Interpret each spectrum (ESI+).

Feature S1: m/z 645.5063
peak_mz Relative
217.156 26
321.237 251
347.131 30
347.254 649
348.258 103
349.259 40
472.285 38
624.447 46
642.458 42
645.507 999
Tentative composition C38H70NaO6+. Retention 12.1 min.
Candidates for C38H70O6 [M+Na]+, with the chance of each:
  CCCCCCCCC1OC1CCCCCCCC(=O)OCCOC(=O)CCCCCCCC1OC1CCCCCCCC (0.16)
  CCCCCCC(O)CC=CCCCCCCCC(=O)OCCOC(=O)CCCCCCCC=CCC(O)CCCCCC (0.14)
  none of these (0.70)

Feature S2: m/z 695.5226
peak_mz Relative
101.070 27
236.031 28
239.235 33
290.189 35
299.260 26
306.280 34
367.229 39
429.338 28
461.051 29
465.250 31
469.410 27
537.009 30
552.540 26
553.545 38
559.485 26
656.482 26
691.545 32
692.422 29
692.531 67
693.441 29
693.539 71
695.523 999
Tentative composition C44H71O6+. This scan alone may not settle the call. Retention 12.1 min.

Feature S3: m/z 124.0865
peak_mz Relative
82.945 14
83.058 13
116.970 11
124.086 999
The ion is C6H10N3+. This scan alone may not settle the call. Retention 12.3 min.

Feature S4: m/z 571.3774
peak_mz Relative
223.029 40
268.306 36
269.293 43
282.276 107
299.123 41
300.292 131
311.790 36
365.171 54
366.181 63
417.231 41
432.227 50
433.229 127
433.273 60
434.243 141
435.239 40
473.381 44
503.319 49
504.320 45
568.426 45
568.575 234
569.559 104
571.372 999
Mass differences fit C5H8 to 503.319. Formula: undetermined. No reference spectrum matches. Retention 12.1 min.

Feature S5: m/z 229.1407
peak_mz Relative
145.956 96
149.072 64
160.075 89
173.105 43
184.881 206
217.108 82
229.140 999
Tentative composition C12H21O4+. May be an in-source fragment. Retention 12.2 min.

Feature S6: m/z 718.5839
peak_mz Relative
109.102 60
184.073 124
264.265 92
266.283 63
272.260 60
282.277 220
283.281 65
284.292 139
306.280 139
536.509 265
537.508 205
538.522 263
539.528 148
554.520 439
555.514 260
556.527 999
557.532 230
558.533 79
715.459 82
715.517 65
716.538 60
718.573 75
Mass differences fit C6H10O5 to 556.527, C6H12O6 to 538.522. Ion C40H80NO9+, likely [M+H]+ of C40H79NO9; structure open. Retention 12.1 min.

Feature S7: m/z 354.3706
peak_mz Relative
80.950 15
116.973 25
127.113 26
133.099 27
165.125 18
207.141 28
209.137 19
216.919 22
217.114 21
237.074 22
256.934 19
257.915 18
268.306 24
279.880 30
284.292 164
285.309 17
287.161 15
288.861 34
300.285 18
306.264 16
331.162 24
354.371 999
Tentative composition C23H48NO+. This scan alone may not settle the call. Retention 12.1 min.

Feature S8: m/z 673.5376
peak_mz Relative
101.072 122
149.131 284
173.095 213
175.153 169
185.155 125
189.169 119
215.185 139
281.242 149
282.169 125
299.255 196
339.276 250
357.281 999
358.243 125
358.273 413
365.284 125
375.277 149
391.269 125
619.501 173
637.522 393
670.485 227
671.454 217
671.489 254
Mass differences fit 3 H2O to 619.501. The ion is C42H73O6+. This scan alone may not settle the call. Retention 12.0 min.

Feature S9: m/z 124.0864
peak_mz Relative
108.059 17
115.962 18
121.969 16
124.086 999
Tentative composition C6H10N3+. Retention 12.0 min.

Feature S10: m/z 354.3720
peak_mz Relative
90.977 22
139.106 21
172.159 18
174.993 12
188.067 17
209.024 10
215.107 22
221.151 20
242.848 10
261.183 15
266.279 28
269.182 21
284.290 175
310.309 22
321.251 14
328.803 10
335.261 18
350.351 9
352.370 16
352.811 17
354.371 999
Ion C23H48NO+, likely [M+H]+ of C23H47NO; structure open. This scan alone may not settle the call. Retention 12.1 min.

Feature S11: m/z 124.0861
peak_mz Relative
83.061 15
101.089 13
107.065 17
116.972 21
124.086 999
Tentative composition C6H10N3+. Retention 12.0 min.

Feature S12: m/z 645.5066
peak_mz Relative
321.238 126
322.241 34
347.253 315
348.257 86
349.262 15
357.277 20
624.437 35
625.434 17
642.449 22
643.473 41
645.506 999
Tentative composition C38H70NaO6+. Retention 12.1 min.
Candidates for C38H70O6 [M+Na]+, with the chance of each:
  CCCCCCCCC1OC1CCCCCCCC(=O)OCCOC(=O)CCCCCCCC1OC1CCCCCCCC (0.16)
  CCCCCCC(O)CC=CCCCCCCCC(=O)OCCOC(=O)CCCCCCCC=CCC(O)CCCCCC (0.14)
  none of these (0.70)

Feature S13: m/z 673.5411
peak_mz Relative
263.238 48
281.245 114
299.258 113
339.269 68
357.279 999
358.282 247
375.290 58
Likely CCCCCCCCC=CCCCCCCCC(=O)OC1CCC2(C)C(C1)CC(O)C1C2CC(O)C2(C)C(C(C)CCC(=O)O)CCC12 or a close isomer (C42H72O6, [M+H]+). Class: Steroids and steroid derivatives. Retention 12.1 min.

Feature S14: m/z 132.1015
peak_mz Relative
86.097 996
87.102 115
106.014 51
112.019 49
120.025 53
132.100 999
Mass differences fit CH2O2 to 86.097. Ion C6H14NO2+, likely [M+H]+ of C6H13NO2; structure open. Class: Carboxylic acids and derivatives. This scan alone may not settle the call. Retention 12.1 min.
Candidates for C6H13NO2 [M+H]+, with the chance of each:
  Leucine, CC(C)CC(N)C(=O)O (0.47)
  Isoleucine, CCC(C)C(N)C(=O)O (0.06)
  none of these (0.47)

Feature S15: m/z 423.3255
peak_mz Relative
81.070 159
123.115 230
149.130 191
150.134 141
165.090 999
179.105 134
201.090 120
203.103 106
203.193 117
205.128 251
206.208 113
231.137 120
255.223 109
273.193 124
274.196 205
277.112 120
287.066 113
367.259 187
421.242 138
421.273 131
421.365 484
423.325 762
Tentative composition C29H43O2+. This scan alone may not settle the call. Retention 12.2 min.

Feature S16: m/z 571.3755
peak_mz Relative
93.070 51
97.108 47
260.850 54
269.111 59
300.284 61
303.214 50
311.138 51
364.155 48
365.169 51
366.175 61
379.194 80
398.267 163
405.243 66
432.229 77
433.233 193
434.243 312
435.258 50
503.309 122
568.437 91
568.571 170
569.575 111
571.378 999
Mass differences fit C5H8 to 503.309. Fragments with one fitting formula: 93.070 C7H9+. Formula: undetermined. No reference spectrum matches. Retention 12.1 min.

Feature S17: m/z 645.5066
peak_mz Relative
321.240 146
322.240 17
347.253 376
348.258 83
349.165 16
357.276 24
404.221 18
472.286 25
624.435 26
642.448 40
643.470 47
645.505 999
Tentative composition C38H70NaO6+. Retention 12.0 min.
Candidates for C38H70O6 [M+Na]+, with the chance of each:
  CCCCCCCCC1OC1CCCCCCCC(=O)OCCOC(=O)CCCCCCCC1OC1CCCCCCCC (0.16)
  CCCCCCC(O)CC=CCCCCCCCC(=O)OCCOC(=O)CCCCCCCC=CCC(O)CCCCCC (0.14)
  none of these (0.70)

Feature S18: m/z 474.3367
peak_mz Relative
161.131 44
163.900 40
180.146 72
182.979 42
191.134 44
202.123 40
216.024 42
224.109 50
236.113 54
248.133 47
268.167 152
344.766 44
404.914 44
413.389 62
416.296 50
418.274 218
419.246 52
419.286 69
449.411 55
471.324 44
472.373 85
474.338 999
Mass differences fit C4H8 to 418.274. Formula: undetermined. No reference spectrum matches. Retention 12.0 min.

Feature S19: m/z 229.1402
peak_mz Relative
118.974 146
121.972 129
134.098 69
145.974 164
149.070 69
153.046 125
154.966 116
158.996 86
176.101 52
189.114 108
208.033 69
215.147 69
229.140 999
Tentative composition C12H21O4+. May be an in-source fragment. Retention 12.2 min.

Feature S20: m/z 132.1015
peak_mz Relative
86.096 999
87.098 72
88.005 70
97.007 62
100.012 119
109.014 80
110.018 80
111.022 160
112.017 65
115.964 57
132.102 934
Mass differences fit CH2O2 to 86.096. Ion C6H14NO2+, likely [M+H]+ of C6H13NO2; structure open. Class: Carboxylic acids and derivatives. This scan alone may not settle the call. Retention 12.1 min.
Candidates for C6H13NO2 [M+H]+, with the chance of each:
  Leucine, CC(C)CC(N)C(=O)O (0.47)
  Isoleucine, CCC(C)C(N)C(=O)O (0.06)
  none of these (0.47)

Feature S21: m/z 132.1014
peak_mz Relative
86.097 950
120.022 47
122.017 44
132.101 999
[M+H]+ of C6H13NO2; a weak lead is Leucine, CC(C)CC(N)C(=O)O or something close to it. Class: Carboxylic acids and derivatives. Retention 12.1 min.
Candidates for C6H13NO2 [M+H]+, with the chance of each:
  Leucine, CC(C)CC(N)C(=O)O (0.51)
  Isoleucine, CCC(C)C(N)C(=O)O (0.07)
  none of these (0.42)

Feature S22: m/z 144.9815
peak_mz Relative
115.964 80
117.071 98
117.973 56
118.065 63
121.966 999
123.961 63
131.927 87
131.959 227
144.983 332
Reads as inorganic or metal-containing ion. Retention 12.2 min.

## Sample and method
Species: Mus musculus
Instrument: maXis
Study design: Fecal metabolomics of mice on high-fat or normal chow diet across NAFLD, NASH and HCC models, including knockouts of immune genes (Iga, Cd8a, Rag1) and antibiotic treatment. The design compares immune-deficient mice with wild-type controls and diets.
Antibiotics: none
Method: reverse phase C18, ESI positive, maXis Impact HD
Material: feces
Treatment: normal chow diet
Extract: ethanol-water (9:1)
Time: 6 months
Strain: C57Bl/6
Project: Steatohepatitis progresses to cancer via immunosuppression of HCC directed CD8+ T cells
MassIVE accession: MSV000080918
